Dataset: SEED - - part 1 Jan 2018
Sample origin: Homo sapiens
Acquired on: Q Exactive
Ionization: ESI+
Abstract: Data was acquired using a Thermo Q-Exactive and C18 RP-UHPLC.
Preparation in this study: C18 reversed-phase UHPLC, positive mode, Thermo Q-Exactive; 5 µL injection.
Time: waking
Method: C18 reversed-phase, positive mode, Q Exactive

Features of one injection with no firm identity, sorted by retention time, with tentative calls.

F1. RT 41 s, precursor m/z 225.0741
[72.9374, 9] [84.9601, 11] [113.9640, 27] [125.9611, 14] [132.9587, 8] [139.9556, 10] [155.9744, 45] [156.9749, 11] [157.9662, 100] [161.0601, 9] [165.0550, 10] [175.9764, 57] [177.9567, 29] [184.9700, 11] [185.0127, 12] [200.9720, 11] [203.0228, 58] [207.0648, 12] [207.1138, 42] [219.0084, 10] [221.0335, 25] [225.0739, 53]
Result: Precursor loses H2O to 207.0648. Formula: undetermined. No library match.

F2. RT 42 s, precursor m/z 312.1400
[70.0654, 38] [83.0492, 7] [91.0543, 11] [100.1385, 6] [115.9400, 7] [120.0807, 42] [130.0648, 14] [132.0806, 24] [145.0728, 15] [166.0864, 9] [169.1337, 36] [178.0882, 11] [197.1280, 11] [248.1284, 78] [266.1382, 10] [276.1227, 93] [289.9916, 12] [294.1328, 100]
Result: Low-mass fragments fit 132.0806 C9H10N+, 130.0648 C9H8N+, 120.0807 C8H10N+, 91.0543 C7H7+, 83.0492 C5H7O+, 70.0654 C4H8N+. Possible markers: 120.0807 (phenylalanine immonium), 70.0654 (proline immonium). Formula: undetermined. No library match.

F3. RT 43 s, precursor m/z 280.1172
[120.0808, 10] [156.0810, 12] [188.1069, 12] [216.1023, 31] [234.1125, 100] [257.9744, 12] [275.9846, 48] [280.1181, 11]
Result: Likely formula C14H17NO5 ([M+H]+, ion C14H18NO5+). Estimated probability 0.72.
Peak assignments: 280.1181 = C14H18NO5+ (precursor); 234.1125 = C13H16NO3+ (CH2O2 lost); 216.1023 = C13H14NO2+ (CH2O2 + H2O lost); 188.1069 = C12H14NO+ (C2H4O4 lost); 156.0810 = C11H10N+; 120.0808 = C8H10N+

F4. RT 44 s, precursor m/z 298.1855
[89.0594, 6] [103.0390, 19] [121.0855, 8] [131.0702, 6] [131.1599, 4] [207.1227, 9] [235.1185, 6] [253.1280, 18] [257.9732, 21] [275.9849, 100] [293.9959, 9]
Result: Composition C12H28NO7+; not identified further. A better scan would help confirm this. Some main peaks are unassigned, so the spectrum may be mixed.

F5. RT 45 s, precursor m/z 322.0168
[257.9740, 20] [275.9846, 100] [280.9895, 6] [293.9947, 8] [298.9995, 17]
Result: Reads as inorganic or metal-containing ion. Estimated probability 0.80.

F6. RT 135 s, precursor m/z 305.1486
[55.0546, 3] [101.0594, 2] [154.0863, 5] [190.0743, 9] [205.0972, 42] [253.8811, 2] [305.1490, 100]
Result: Tentative composition C16H21N2O4+. This spectrum alone may not be enough to confirm it. Estimated probability 0.55.
Peak assignments: 305.1490 = C16H21N2O4+ (precursor); 205.0972 = C11H13N2O2+; 190.0743 = C10H10N2O2+•; 154.0863 = C8H12NO2+; 101.0594 = C5H9O2+; 55.0546 = C4H7+

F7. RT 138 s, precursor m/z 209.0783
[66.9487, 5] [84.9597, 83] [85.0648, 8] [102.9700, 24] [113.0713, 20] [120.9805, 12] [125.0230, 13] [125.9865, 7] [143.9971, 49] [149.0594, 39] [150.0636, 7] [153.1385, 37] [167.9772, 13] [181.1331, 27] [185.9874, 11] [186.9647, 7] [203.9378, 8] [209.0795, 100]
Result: Low-mass fragments fit 113.0713 C5H9N2O+, 85.0648 C5H9O+. Formula: undetermined. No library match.

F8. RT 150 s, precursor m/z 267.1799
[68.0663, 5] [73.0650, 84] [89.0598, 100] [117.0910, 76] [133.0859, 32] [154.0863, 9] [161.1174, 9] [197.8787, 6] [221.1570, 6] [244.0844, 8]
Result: Tentatively 3,6,9,12,15-Pentaoxaheptadecan-1-ol, CCOCCOCCOCCOCCOCCO (C12H26O6, [M+H]+). Likely class: Organooxygen compounds. Estimated probability 0.62.
Peak assignments: 161.1174 = C8H17O3+; 133.0859 = C6H13O3+; 117.0910 = C6H13O2+; 89.0598 = C4H9O2+; 73.0650 = C4H9O+
Possible structures for C12H26O6 [M+H]+ (probability): 3,6,9,12,15-Pentaoxaheptadecan-1-ol, CCOCCOCCOCCOCCOCCO, p=62%; not listed, p=38%

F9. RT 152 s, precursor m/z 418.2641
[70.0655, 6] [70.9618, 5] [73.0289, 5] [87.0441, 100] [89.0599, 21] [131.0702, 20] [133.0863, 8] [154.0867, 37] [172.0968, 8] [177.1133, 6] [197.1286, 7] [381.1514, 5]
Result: Tentative composition C17H40NO10+. Estimated probability 0.67.
Peak assignments: 172.0968 = C8H14NO3+; 154.0867 = C8H12NO2+; 133.0863 = C6H13O3+; 131.0702 = C6H11O3+; 89.0599 = C4H9O2+; 87.0441 = C4H7O2+; 73.0289 = C3H5O2+

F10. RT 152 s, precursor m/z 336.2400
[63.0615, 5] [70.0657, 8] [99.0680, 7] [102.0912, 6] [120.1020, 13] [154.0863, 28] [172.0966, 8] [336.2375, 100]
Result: Low-mass fragments fit 120.1020 C5H14NO2+, 70.0657 C4H8N+. Possible markers: 70.0657 (proline immonium). Formula: undetermined. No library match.

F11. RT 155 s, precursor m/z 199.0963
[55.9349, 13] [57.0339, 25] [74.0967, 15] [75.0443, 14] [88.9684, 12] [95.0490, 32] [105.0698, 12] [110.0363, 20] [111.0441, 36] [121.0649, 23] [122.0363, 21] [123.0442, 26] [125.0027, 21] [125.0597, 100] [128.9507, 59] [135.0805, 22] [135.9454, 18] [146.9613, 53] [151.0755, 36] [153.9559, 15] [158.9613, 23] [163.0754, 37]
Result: Tentatively Guaifenesin, COc1ccccc1OCC(O)CO (C10H14O4, [M+H]+). Estimated probability 0.65.
Peak assignments: 163.0754 = C10H11O2+ (2 H2O lost); 151.0755 = C9H11O2+ (CH4O2 lost); 135.0805 = C9H11O+ (CH2O2 + H2O lost); 125.0597 = C7H9O2+ (C3H6O2 lost); 123.0442 = C7H7O2+ (C3H8O2 lost); 122.0363 = C7H6O2+•; 121.0649 = C8H9O+ (C2H6O3 lost); 111.0441 = C6H7O2+ (C4H8O2 lost); 110.0363 = C6H6O2+•; 105.0698 = C8H9+ (C2H6O4 lost); 95.0490 = C6H7O+; 75.0443 = C3H7O2+; 57.0339 = C3H5O+
Possible structures for C10H14O4 [M+H]+ (probability): Guaifenesin, COc1ccccc1OCC(O)CO, p=65%; 1-(2-methoxyphenoxy)propane-1,1-diol, CCC(O)(O)Oc1ccccc1OC, p=4%; 1-(2-methoxyphenoxy)propane-1,2-diol, COc1ccccc1OC(O)C(C)O, p=4%; not listed, p=27%

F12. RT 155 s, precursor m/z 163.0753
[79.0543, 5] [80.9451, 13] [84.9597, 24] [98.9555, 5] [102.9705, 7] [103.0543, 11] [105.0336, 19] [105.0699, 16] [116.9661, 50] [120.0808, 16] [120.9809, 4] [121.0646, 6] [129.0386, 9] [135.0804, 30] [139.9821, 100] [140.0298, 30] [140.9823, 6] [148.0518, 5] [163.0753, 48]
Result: Precursor loses CO to 135.0804, C2H4O2 to 103.0543. Low-mass fragments fit 135.0804 C9H11O+, 105.0699 C8H9+, 103.0543 C8H7+. Formula: undetermined. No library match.

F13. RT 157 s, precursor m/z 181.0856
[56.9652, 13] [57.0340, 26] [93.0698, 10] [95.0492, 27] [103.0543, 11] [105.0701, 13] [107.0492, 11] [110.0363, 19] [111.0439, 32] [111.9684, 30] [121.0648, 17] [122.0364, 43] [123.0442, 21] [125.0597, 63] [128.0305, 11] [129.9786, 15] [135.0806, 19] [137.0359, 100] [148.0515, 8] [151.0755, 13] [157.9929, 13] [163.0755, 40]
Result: Composition C10H13O3+; not identified further. Estimated probability 1.00.
Peak assignments: 163.0755 = C10H11O2+ (H2O lost); 151.0755 = C9H11O2+ (CH2O lost); 135.0806 = C9H11O+ (CH2O2 lost); 125.0597 = C7H9O2+ (C3H4O lost); 123.0442 = C7H7O2+ (C3H6O lost); 122.0364 = C7H6O2+•; 121.0648 = C8H9O+ (C2H4O2 lost); 111.0439 = C6H7O2+ (C4H6O lost); 110.0363 = C6H6O2+•; 107.0492 = C7H7O+ (C3H6O2 lost); 105.0701 = C8H9+ (C2H4O3 lost); 103.0543 = C8H7+ (C2H6O3 lost); 95.0492 = C6H7O+ (C4H6O2 lost); 93.0698 = C7H9+ (C3H4O3 lost); 57.0340 = C3H5O+
Possible structures for C10H14O4 [M+H-H2O]+ (probability): Guaifenesin, COc1ccccc1OCC(O)CO, p=30%; not listed, p=70%

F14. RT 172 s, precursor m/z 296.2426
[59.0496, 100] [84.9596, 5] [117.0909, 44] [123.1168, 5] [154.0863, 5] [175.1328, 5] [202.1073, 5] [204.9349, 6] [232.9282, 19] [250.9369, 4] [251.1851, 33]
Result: Likely formula C14H30O5 ([M+NH4]+, ion C14H34NO5+). Estimated probability 0.74.
Peak assignments: 251.1851 = C12H27O5+ (C2H7N lost); 123.1168 = C9H15+; 117.0909 = C6H13O2+; 59.0496 = C3H7O+
Possible structures for C14H30O5 [M+NH4]+ (probability): CCOCC(C)OCC(C)OCC(C)OCC(C)O, p=39%; 2-[2-[2-(2-ethoxypropoxy)propoxy]propoxy]propan-1-ol, CCOC(C)COC(C)COC(C)COC(C)CO, p=23%; not listed, p=38%

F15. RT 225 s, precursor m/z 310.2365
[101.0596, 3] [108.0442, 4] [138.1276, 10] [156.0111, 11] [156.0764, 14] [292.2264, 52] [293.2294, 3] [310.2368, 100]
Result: Tentative composition C18H32NO3+. A better scan would help confirm this. Estimated probability 0.83.
Peak assignments: 310.2368 = C18H32NO3+ (precursor); 292.2264 = C18H30NO2+ (H2O lost); 138.1276 = C9H16N+; 108.0442 = C6H6NO+; 101.0596 = C5H9O2+

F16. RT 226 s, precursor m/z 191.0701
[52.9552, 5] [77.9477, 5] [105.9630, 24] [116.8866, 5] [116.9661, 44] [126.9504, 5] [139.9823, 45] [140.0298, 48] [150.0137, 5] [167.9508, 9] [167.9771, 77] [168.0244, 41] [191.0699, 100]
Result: Tentative composition C11H11O3+. This spectrum alone may not be enough to confirm it. Some main peaks are unassigned, so the spectrum may be mixed.

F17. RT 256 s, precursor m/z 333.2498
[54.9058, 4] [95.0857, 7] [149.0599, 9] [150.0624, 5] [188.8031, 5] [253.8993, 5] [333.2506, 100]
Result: Composition C18H34N2NaO2+; not identified further. This ion alone may not settle the call.

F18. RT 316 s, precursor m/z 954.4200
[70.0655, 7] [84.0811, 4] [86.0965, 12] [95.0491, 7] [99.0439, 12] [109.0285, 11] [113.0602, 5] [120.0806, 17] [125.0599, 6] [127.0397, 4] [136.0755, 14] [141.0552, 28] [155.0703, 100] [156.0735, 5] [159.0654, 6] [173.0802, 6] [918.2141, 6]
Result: Low-mass fragments fit 155.0703 C8H11O3+, 141.0552 C7H9O3+, 125.0599 C7H9O2+, 120.0806 C8H10N+, 109.0285 C6H5O2+, 95.0491 C6H7O+, 86.0965 C5H12N+, 70.0655 C4H8N+. Possible markers: 120.0806 (phenylalanine immonium). Formula: undetermined. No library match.

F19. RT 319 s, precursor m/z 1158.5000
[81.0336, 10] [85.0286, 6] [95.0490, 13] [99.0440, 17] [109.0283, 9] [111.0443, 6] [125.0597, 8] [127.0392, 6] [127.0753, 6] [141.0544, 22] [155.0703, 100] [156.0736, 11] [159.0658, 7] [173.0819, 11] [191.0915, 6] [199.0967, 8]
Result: Low-mass fragments fit 155.0703 C8H11O3+, 127.0392 C6H7O3+, 125.0597 C7H9O2+, 111.0443 C6H7O2+, 99.0440 C5H7O2+, 85.0286 C4H5O2+, 81.0336 C5H5O+. Formula: undetermined. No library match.

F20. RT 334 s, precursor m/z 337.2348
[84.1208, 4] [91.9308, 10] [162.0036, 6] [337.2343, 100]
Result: Composition C18H34NaO4+; not identified further. This ion alone may not settle the call.

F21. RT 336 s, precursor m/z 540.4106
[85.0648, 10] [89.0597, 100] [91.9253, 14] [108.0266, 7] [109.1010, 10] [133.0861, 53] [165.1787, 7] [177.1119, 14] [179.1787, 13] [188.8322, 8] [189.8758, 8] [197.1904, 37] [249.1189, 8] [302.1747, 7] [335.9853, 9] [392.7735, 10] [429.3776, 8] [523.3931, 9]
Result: Likely formula C27H54O9 ([M+NH4]+, ion C27H58NO9+). Estimated probability 0.88.
Peak assignments: 197.1904 = C13H25O+; 179.1787 = C13H23+; 177.1119 = C8H17O4+; 133.0861 = C6H13O3+; 109.1010 = C8H13+; 89.0597 = C4H9O2+; 85.0648 = C5H9O+

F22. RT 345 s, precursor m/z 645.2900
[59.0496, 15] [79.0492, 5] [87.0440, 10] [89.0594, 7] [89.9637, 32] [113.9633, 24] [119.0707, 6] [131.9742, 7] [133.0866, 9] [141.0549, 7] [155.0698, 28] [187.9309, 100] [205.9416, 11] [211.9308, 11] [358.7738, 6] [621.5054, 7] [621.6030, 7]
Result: Low-mass fragments fit 141.0549 C7H9O3+, 133.0866 C6H13O3+, 119.0707 C5H11O3+, 89.0594 C4H9O2+, 87.0440 C4H7O2+, 59.0496 C3H7O+. Formula: undetermined. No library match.
